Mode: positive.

{"spectrum": 1, "precursor": 605.3555, "z": "1+", "msms": [[333.181, 100, "C18H25N2O4+"], [287.176, 23, "C17H23N2O2+"], [86.097, 14, "C5H12N+"], [243.150, 10, "C15H19N2O+"], [158.118, 7, "C8H16NO2+"], [259.181, 6, "C16H23N2O+"], [169.134, 6, "C9H17N2O+"], [174.092, 6, "C11H12NO+"], [402.239, 4, "C22H32N3O4+"], [215.139, 3], [474.260, 3], [91.055, 3], [112.113, 3], [269.166, 3]]}
-> Ion formula probably C31H49N4O8+. RT = 8.1 min

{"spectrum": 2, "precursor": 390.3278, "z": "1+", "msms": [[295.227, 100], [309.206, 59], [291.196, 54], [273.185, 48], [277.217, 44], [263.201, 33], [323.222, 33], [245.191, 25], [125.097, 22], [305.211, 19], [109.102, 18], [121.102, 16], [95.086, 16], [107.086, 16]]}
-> Low-mass fragments fit 125.097 C8H13O+, 121.102 C9H13+, 109.102 C8H13+, 107.086 C8H11+, 95.086 C7H11+. RT = 8.5 min

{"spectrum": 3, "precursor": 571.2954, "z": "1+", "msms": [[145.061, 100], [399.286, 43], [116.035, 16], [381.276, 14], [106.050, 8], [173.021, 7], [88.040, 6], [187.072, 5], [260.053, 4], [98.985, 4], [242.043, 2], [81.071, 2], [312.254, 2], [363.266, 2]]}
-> Low-mass fragments fit 145.061 C5H9N2O3+, 116.035 C4H6NO3+, 106.050 C3H8NO3+, 88.040 C3H6NO2+. RT = 8.2 min

{"spectrum": 4, "precursor": 615.3634, "z": "1+", "msms": [[208.061, 100, "C10H10NO4+"], [162.055, 72, "C9H8NO2+"], [355.264, 36, "C24H35O2+"], [190.050, 34, "C10H8NO3+"], [319.242, 2], [337.253, 2], [145.102, 2], [81.071, 2], [245.154, 1], [227.144, 1], [159.117, 1], [199.148, 1], [209.133, 1], [213.164, 1]]}
-> Ion formula probably C34H51N2O8+. Likely class: Steroids and steroid derivatives. RT = 8.5 min

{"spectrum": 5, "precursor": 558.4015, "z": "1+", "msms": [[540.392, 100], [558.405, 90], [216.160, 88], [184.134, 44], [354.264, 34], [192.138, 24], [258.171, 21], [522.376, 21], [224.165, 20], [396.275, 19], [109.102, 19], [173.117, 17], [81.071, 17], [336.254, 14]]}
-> Formula candidates: C30H56NO8+, score 0.85. Top candidate: [M+H]+ of C30H55NO8. Assuming C30H56NO8+: peaks explained: 540.392 C30H54NO7+, 396.275 C22H38NO5+, 354.264 C20H36NO4+, 336.254 C20H34NO3+, 258.171 C13H24NO4+, 224.165 C13H22NO2+, 216.160 C11H22NO3+, 192.138 C12H18NO+, 184.134 C10H18NO2+, 173.117 C9H17O3+, 109.102 C8H13+, 81.071 C6H9+. Neutral losses: H2O to 540.392. RT = 8.1 min

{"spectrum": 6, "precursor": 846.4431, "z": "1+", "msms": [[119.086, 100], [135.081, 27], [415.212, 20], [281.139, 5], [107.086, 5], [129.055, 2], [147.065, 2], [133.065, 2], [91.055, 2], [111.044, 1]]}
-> Low-mass fragments fit 135.081 C9H11O+, 119.086 C9H11+, 107.086 C8H11+. RT = 8.3 min

{"spectrum": 7, "precursor": 724.3900, "z": "1+", "msms": [[724.387, 100, "precursor"], [364.221, 66], [680.364, 29], [267.169, 22, "C12H24N2NaO3+"], [138.053, 20, "C5H9NNaO2+"], [334.275, 18, "C21H36NO2+"], [523.290, 14], [521.275, 12], [549.269, 12, "C28H38N4NaO6+"], [374.205, 11], [319.164, 8], [567.317, 8], [283.142, 7], [424.220, 7]]}
-> Ion formula probably C36H55N5NaO9+. This ion alone may not settle the call. RT = 8.0 min

{"spectrum": 8, "precursor": 374.2918, "z": "1+", "msms": [[118.050, 100, "C4H8NO3+"], [261.185, 58, "C17H25O2+"], [374.290, 55, "precursor"], [293.211, 50, "C18H29O3+ (C2H11NO2 lost)"], [275.201, 18, "C18H27O2+ (C2H13NO3 lost)"], [356.277, 18], [88.040, 14, "C3H6NO2+"], [311.222, 13, "C18H31O4+ (C2H9NO lost)"], [95.086, 13, "C7H11+"], [81.071, 12, "C6H9+"], [338.269, 11, "C20H36NO3+ (2 H2O lost)"], [243.175, 11, "C17H23O+"], [225.164, 10], [133.101, 8, "C10H13+"]]}
-> Ion formula probably C20H40NO5+. RT = 8.2 min

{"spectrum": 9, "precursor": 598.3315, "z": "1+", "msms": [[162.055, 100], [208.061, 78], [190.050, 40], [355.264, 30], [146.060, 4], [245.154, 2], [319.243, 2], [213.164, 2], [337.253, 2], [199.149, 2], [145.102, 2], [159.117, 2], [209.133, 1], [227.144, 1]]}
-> Formula candidates: C33H48N3O5S+, score 0.16. RT = 8.4 min

{"spectrum": 10, "precursor": 392.2460, "z": "1+", "msms": [[95.086, 100, "C7H11+"], [81.071, 87, "C6H9+"], [293.247, 72, "C19H33O2+ (H5NO3S lost)"], [109.102, 47, "C8H13+"], [293.211, 36, "C18H29O3+ (CH9NO2S lost)"], [275.201, 35, "C18H27O2+"], [203.128, 33, "C10H19O4+"], [123.117, 30, "C9H15+"], [137.133, 25, "C10H17+"], [173.132, 24, "C13H17+"], [243.211, 22, "C18H27+"], [261.222, 22, "C18H29O+"], [121.102, 19, "C9H13+"], [325.237, 17, "C19H33O4+ (H5NOS lost)"]]}
-> Ion C19H38NO5S+, likely [M+NH4]+ of C19H34O5S; structure open. RT = 8.6 min

{"spectrum": 11, "precursor": 365.2307, "z": "1+", "msms": [[365.230, 100, "precursor"], [347.220, 25, "C19H32NaO4+ (H2O lost)"], [348.291, 2], [81.070, 1, "C6H9+"], [95.086, 1, "C7H11+"], [121.101, 1], [133.102, 1], [109.102, 1], [93.070, 1], [135.117, 1], [107.086, 1], [329.211, 1], [105.070, 1], [97.102, 1]]}
-> Ion C19H34NaO5+, likely [M+Na]+ of C19H34O5; structure open. RT = 8.2 min

{"spectrum": 12, "precursor": 322.2743, "z": "1+", "msms": [[322.275, 100, "precursor"], [95.086, 65, "C7H11+"], [81.071, 62, "C6H9+"], [261.222, 46, "C18H29O+ (C2H7NO lost)"], [93.071, 44, "C7H9+"], [121.102, 41, "C9H13+"], [243.211, 38, "C18H27+ (C2H9NO2 lost)"], [107.086, 35, "C8H11+"], [109.102, 31, "C8H13+"], [135.117, 29, "C10H15+"], [177.164, 27, "C13H21+"], [79.055, 25, "C6H7+"], [304.263, 20, "C20H34NO+ (H2O lost)"], [131.086, 19, "C10H11+"]]}
-> A weak lead: NAE 18:3, C20H35NO2, [M+H]+. RT = 8.5 min

{"spectrum": 13, "precursor": 395.2414, "z": "1+", "msms": [[395.241, 100, "precursor"], [333.241, 78, "C19H34NaO3+ (CH2O3 lost)"], [377.231, 9, "C20H34NaO5+ (H2O lost)"], [309.291, 9], [95.086, 7, "C7H11+"], [81.071, 6, "C6H9+"], [96.045, 6], [109.102, 6, "C8H13+"], [211.149, 4, "C16H19+"], [121.102, 4, "C9H13+"], [133.101, 3, "C10H13+"], [107.086, 3, "C8H11+"], [97.102, 3, "C7H13+"], [93.071, 3, "C7H9+"]]}
-> Ion C20H36NaO6+, likely [M+Na]+ of C20H36O6; structure open. RT = 8.5 min

{"spectrum": 14, "precursor": 272.2589, "z": "1+", "msms": [[272.259, 100, "precursor"], [242.248, 45, "C15H32NO+ (CH2O lost)"], [254.248, 31, "C16H32NO+ (H2O lost)"], [226.253, 13, "C15H32N+ (CH2O2 lost)"], [95.086, 6, "C7H11+"], [81.071, 4, "C6H9+"], [236.238, 4, "C16H30N+ (2 H2O lost)"], [109.102, 4, "C8H13+"], [83.086, 3, "C6H11+"], [86.061, 3, "C4H8NO+"], [212.238, 3, "C14H30N+ (C2H4O2 lost)"], [97.102, 2, "C7H13+"], [85.102, 2, "C6H13+"], [224.237, 2]]}
-> [M+H]+ of C16H33NO2; a weak lead is 3-dehydrohexadecasphinganine, CCCCCCCCCCCCCC(=O)C(N)CO or something close to it. RT = 8.3 min.
Structure candidates for C16H33NO2 [M+H]+, most likely first: 3-dehydrohexadecasphinganine, CCCCCCCCCCCCCC(=O)C(N)CO (56%) | not listed (44%)

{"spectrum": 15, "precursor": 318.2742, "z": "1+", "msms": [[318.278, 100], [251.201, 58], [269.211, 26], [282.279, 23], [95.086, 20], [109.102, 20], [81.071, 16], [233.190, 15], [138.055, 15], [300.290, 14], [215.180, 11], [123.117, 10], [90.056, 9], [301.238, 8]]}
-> Low-mass fragments fit 109.102 C8H13+, 95.086 C7H11+, 90.056 C3H8NO2+, 81.071 C6H9+. RT = 8.2 min

{"spectrum": 16, "precursor": 702.4056, "z": "1+", "msms": [[333.181, 100, "C18H25N2O4+"], [287.176, 15, "C17H23N2O2+"], [474.260, 10, "C25H36N3O6+"], [86.097, 9, "C5H12N+"], [116.071, 7, "C5H10NO2+"], [158.118, 5, "C8H16NO2+"], [229.155, 4], [587.344, 3], [169.134, 3], [259.181, 3], [243.150, 3], [446.265, 3], [174.092, 2], [315.170, 2]]}
-> Ion formula probably C36H56N5O9+. This scan alone may not settle the call. RT = 8.0 min

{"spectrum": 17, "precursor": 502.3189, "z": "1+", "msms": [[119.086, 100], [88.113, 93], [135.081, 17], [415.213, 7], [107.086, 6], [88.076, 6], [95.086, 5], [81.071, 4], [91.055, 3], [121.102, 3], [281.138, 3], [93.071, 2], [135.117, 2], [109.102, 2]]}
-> Formula candidates: C29H44NO6+, score 0.20; C26H48NO6S+, score 0.08. Low-mass fragments fit 135.081 C9H11O+, 119.086 C9H11+, 107.086 C8H11+, 88.113 C5H14N+, 88.076 C4H10NO+. RT = 8.3 min

{"spectrum": 18, "precursor": 370.2984, "z": "1+", "msms": [[352.284, 100, "C21H38NO3+ (H2O lost)"], [322.274, 57, "C20H36NO2+ (CH4O2 lost)"], [334.274, 21, "C21H36NO2+ (2 H2O lost)"], [82.066, 18, "C5H8N+"], [186.149, 14, "C10H20NO2+"], [95.086, 14, "C7H11+"], [81.071, 14, "C6H9+"], [288.269, 12, "C20H34N+ (CH6O4 lost)"], [306.279, 11, "C20H36NO+ (CH2O2 + H2O lost)"], [109.102, 10, "C8H13+"], [154.123, 9, "C9H16NO+"], [102.056, 8, "C4H8NO2+"], [121.102, 8, "C9H13+"], [93.071, 8, "C7H9+"]]}
-> Ion formula probably C21H40NO4+. RT = 8.6 min

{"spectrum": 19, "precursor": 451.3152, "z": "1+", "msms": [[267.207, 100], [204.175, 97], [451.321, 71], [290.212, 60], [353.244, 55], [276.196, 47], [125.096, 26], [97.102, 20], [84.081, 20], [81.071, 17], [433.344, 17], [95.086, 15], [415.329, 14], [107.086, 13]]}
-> Formula candidates: C25H43N2O5+, score 0.17. Low-mass fragments fit 125.096 C8H13O+, 107.086 C8H11+, 97.102 C7H13+, 95.086 C7H11+, 84.081 C5H10N+, 81.071 C6H9+. Commonly read as 84.081 (lysine or pipecolate immonium), though other structures fit. RT = 8.2 min

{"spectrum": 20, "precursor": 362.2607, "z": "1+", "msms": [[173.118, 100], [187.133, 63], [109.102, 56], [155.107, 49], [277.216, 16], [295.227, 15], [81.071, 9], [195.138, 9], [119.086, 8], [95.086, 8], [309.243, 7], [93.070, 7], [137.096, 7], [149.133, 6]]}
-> Low-mass fragments fit 149.133 C11H17+, 137.096 C9H13O+, 119.086 C9H11+, 109.102 C8H13+, 95.086 C7H11+, 93.070 C7H9+, 81.071 C6H9+. RT = 8.3 min

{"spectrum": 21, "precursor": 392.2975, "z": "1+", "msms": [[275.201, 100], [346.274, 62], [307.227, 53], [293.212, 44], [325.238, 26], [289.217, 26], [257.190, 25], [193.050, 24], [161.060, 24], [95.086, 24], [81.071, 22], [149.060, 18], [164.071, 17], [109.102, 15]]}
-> Low-mass fragments fit 109.102 C8H13+, 95.086 C7H11+, 81.071 C6H9+. RT = 8.4 min

{"spectrum": 22, "precursor": 383.2412, "z": "1+", "msms": [[383.241, 100, "precursor"], [333.207, 84], [305.212, 52, "C19H29O3+ (H7NaO3 lost)"], [287.201, 40, "C19H27O2+ (H9NaO4 lost)"], [203.128, 40, "C10H19O4+"], [315.196, 38], [153.091, 36, "C9H13O2+"], [125.096, 36, "C8H13O+"], [365.232, 34, "C19H34NaO5+ (H2O lost)"], [97.102, 20, "C7H13+"], [133.102, 19, "C10H13+"], [351.216, 19, "C18H32NaO5+ (CH4O lost)"], [107.086, 19, "C8H11+"], [109.102, 15, "C8H13+"]]}
-> Ion C19H36NaO6+, likely [M+Na]+ of C19H36O6; structure open. This ion alone may not settle the call. RT = 8.0 min

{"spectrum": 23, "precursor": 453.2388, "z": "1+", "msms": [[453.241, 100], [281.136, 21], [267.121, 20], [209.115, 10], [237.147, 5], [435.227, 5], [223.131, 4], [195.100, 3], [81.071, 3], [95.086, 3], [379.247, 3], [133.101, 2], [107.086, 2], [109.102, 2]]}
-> Formula candidates: C22H39NaO6P+, score 0.37; C23H39ClNaO5+, score 0.13. Low-mass fragments fit 133.101 C10H13+, 109.102 C8H13+, 107.086 C8H11+, 95.086 C7H11+, 81.071 C6H9+. RT = 8.4 min

{"spectrum": 24, "precursor": 299.2582, "z": "1+", "msms": [[97.102, 100, "C7H13+"], [83.086, 88, "C6H11+"], [245.227, 66, "C18H29+ (3 H2O lost)"], [263.237, 57, "C18H31O+ (2 H2O lost)"], [95.086, 56, "C7H11+"], [81.071, 56, "C6H9+"], [111.117, 51, "C8H15+"], [109.102, 42, "C8H13+"], [133.101, 36, "C10H13+"], [147.117, 35, "C11H15+"], [161.133, 33, "C12H17+"], [121.102, 28, "C9H13+"], [175.148, 26], [119.086, 25, "C9H11+"]]}
-> Ion C18H35O3+, likely [M+H]+ of C18H34O3; structure open. RT = 8.0 min.
Structure candidates for C18H34O3 [M+H]+, most likely first: FA 18:1+1O, CCCCCCCCC1OC1CCCCCCCC(=O)O (15%) | 10-Oxooctadecanoic acid, CCCCCCCCC(=O)CCCCCCCCC(=O)O (5%) | 12-Oxooctadecanoic acid, CCCCCCC(=O)CCCCCCCCCCC(=O)O (4%) | not listed (76%)

{"spectrum": 25, "precursor": 397.2026, "z": "1+", "msms": [[315.230, 100, "C19H32NaO2+ (H2O3S lost)"], [333.240, 48, "C19H34NaO3+ (O2S lost)"], [95.086, 8, "C7H11+"], [81.071, 7, "C6H9+"], [109.102, 5, "C8H13+"], [159.117, 5, "C12H15+"], [255.211, 4], [121.102, 4], [107.086, 4], [161.133, 4], [173.133, 4], [93.071, 4], [133.102, 3], [105.070, 3]]}
-> Ion formula probably C19H34NaO5S+. This ion alone may not settle the call. RT = 8.2 min

{"spectrum": 26, "precursor": 798.5884, "z": "1+", "msms": [[391.285, 100, "C24H39O4+"], [373.274, 87, "C24H37O3+"], [309.258, 67, "C23H33+"], [355.263, 59, "C24H35O2+"], [337.253, 20, "C24H33O+"], [145.101, 12, "C11H13+"], [319.242, 5, "C24H31+"], [149.133, 4, "C11H17+"], [215.180, 4], [245.154, 3], [327.268, 3], [201.164, 2], [213.164, 2], [199.148, 2]]}
-> Likely 12-Ketolithocholic acid, CC(CCC(=O)O)C1CCC2C3CCC4CC(O)CCC4(C)C3CC(=O)C12C or a close isomer (C24H38O4, [2M+NH4]+). Likely class: Steroids and steroid derivatives. This ion alone may not settle the call. RT = 8.1 min

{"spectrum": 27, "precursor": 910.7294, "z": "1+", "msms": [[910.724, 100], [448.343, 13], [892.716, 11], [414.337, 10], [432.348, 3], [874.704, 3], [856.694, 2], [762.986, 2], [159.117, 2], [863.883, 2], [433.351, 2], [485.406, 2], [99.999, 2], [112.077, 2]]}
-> Low-mass fragments fit 159.117 C12H15+, 112.077 C6H10NO+. RT = 8.0 min

{"spectrum": 28, "precursor": 746.5291, "z": "1+", "msms": [[131.071, 100, "C6H11O3+"], [103.076, 13, "C5H11O2+"], [117.091, 10, "C6H13O2+"], [189.113, 6, "C9H17O4+"], [175.133, 4], [247.154, 2], [115.076, 2], [85.066, 1], [336.240, 1]]}
-> Ion C36H76NO14+, likely [M+NH4]+ of C36H72O14; structure open. RT = 8.6 min.
Structure candidates for C36H72O14 [M+NH4]+, most likely first: CC(O)COC(C)COC(C)COC(C)COC(C)COC(C)COC(C)COC(C)COC(C)COC(C)COC(C)COC(C)C(=O)O (in silico) (10%) | CC(O)COC(C)COC(C)COC(C)COC(C)COC(C)COC(C)COC(C)COC(C)COC(C)COC(C)COCCC(=O)O (5%) | not listed (85%)

{"spectrum": 29, "precursor": 315.2273, "z": "1+", "msms": [[279.232, 100, "C18H31O2+ (CHNa lost)"], [95.086, 75, "C7H11+"], [81.071, 74, "C6H9+"], [315.230, 57, "precursor"], [113.097, 36, "C7H13O+"], [99.081, 32, "C6H11O+"], [109.102, 31, "C8H13+"], [85.102, 30, "C6H13+"], [147.117, 25, "C11H15+"], [133.102, 25, "C10H13+"], [149.133, 22, "C11H17+"], [121.102, 20, "C9H13+"], [261.221, 20, "C18H29O+ (CH3NaO lost)"], [107.086, 19, "C8H11+"]]}
-> Ion formula probably C19H32NaO2+. RT = 8.3 min

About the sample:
Organism or sample type: Mus musculus
Mass spectrometer: Q Exactive
Preparation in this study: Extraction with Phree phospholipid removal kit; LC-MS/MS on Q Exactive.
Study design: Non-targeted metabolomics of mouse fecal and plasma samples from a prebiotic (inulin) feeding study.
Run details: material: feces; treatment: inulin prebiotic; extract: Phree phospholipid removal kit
Dataset: Plasma and Fecal Samples
